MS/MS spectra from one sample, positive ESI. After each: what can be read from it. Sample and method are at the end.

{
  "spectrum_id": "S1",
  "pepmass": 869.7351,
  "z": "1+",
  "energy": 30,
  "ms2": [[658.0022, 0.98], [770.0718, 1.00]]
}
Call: Composition C54H97N2O6+; not identified further. This ion alone may not settle the call. Much of the strong signal is not assigned to this ion. Retention 20.2 min.

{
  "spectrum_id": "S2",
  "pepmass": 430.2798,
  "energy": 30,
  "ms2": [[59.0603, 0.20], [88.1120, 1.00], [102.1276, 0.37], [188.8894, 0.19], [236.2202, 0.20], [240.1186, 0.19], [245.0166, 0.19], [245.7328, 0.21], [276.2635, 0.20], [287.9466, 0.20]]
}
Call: By mass alone: 102.1276 C6H16N+, 88.1120 C5H14N+, 59.0603 C2H7N2+. The spectrum may be mixed. Retention 19.9 min.

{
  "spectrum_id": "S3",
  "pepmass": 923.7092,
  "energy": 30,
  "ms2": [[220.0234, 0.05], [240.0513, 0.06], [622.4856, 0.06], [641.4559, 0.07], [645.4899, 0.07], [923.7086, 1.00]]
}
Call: Composition C59H96NaO6+; not identified further. This ion alone may not settle the call. Retention 20.2 min.

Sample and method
Species: Caenorhabditis elegans
Mass spectrometer: Thermo Orbitrap ID-X Tribrid
This injection: time: day 1 adult; method: positive mode lipidomics, C18; material: whole worms (day 1 adults); genotype: osm-8(dr170) mutant; medium: NGM plates with OP50, 51 mM NaCl; sample source: C.Elegans tissue
Title: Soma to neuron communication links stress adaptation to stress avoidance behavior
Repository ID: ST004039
